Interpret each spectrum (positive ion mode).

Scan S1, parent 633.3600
70.0656;140 <C4H8N+>|72.0810;137 <C4H10N+>|81.0701;127 <C6H9+>|84.0810;351 <C5H10N+>|85.0286;1000 <C4H5O2+>|86.0968;165 <C5H12N+>|93.0702;119 <C7H9+>|120.0810;260 <C8H10N+>|130.0866;149 <C6H12NO2+>|633.3591;397 <C31H49N6O8+ precursor>
Call: Ion formula probably C31H49N6O8+. This spectrum alone may not be enough to confirm it. (p = 0.67). It comes off at 5.5 min.

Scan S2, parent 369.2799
85.0288;195 <C4H5O2+>|93.0702;89 <C7H9+>|95.0857;106 <C7H11+>|131.0856;103 <C10H11+>|133.1015;93 <C10H13+>|145.1018;96 <C11H13+>|199.1487;86 <C15H19+>|213.1638;86 <C16H21+>|299.2014;86 <C20H27O2+ (loss of C5H10)>|369.2807;1000 <C25H37O2+ precursor>
Call: Ion formula probably C25H37O2+. (p = 0.66). It comes off at 5.6 min.

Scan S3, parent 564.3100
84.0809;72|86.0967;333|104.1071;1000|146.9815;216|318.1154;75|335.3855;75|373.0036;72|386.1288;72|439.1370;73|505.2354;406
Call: Precursor loses C3H9N to 505.2354. By mass alone: 104.1071 C5H14NO+, 86.0967 C5H12N+, 84.0809 C5H10N+. It comes off at 5.7 min.

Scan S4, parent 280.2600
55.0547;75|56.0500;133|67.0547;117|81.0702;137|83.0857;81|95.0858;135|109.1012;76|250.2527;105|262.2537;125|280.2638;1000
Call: By mass alone: 67.0547 C5H7+, 56.0500 C3H6N+, 55.0547 C4H7+. It comes off at 5.4 min.

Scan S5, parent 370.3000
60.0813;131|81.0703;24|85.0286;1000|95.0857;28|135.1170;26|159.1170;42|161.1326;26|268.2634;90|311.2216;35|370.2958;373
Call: By mass alone: 85.0286 C4H5O2+, 60.0813 C3H10N+. It comes off at 5.5 min.

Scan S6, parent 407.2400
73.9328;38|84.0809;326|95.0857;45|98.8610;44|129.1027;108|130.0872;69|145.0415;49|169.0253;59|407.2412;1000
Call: By mass alone: 130.0872 C6H12NO2+, 129.1027 C6H13N2O+, 95.0857 C7H11+, 84.0809 C5H10N+. Ranked ion formulas (unconfirmed): C18H35N2O8+, score 0.15. It comes off at 5.4 min.

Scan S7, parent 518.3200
86.0966;166 <C5H12N+>|93.1316;27|103.9572;25|104.1072;316 <C5H14NO+>|125.0004;42|184.0739;1000|197.8526;27|313.2742;33|431.4944;32|459.2495;134 <C21H41NaO7P+ (loss of C3H9N)>
Call: Ion formula probably C24H50NNaO7P+. Class: Glycerophospholipids. Another ion of the same compound would help confirm this. (p = 0.89). It comes off at 5.6 min.

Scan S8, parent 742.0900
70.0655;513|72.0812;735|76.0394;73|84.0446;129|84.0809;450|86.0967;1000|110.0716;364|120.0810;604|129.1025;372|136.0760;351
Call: By mass alone: 136.0760 C8H10NO+, 129.1025 C6H13N2O+, 120.0810 C8H10N+, 110.0716 C5H8N3+, 86.0967 C5H12N+, 84.0809 C5H10N+, 84.0446 C4H6NO+, 76.0394 C2H6NO2+, 72.0812 C4H10N+, 70.0655 C4H8N+. It comes off at 5.4 min.

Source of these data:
Organism: Mus musculus
Instrument: Q Exactive
Sample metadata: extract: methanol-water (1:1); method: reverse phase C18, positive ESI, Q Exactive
Project: ABX 3D Mouse Plates 1-16
